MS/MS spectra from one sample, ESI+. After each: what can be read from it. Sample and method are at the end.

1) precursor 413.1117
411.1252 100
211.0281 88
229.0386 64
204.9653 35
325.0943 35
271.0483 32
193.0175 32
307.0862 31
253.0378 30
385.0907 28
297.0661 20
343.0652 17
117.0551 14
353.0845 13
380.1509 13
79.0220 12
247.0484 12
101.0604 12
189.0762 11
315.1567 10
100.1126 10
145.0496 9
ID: Low-mass fragments fit 117.0551 C5H9O3+, 101.0604 C5H9O2+, 100.1126 C6H14N+. Formula: undetermined. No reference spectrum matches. tR 157 s.

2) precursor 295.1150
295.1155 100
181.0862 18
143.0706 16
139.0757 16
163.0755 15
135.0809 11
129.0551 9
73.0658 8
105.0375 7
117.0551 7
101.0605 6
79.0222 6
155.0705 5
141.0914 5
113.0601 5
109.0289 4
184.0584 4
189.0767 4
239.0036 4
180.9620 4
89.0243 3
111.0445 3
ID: Low-mass fragments fit 117.0551 C5H9O3+, 109.0289 C6H5O2+, 101.0605 C5H9O2+, 89.0243 C3H5O3+, 73.0658 C4H9O+. Formula: undetermined. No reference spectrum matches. tR 157 s.

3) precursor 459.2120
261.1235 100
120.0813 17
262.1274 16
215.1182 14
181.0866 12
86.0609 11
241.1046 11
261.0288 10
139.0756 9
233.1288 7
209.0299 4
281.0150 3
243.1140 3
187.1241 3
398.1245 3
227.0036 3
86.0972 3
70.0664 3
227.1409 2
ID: Low-mass fragments fit 120.0813 C8H10N+, 86.0609 C4H8NO+. Commonly read as 120.0813 (phenylalanine immonium), though other structures fit. Formula: undetermined. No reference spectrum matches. tR 158 s.

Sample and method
Organism or sample type: Fusarium fujikuroi
MS platform: Q Exactive
Medium: low-nitrogen ICI medium (6 mM NH4NO3)
Treatment: unconditioned medium control
Material: culture extract
Study: Fusarium
Tags: Co-Culture 10% ICI 100% ICI
Accession: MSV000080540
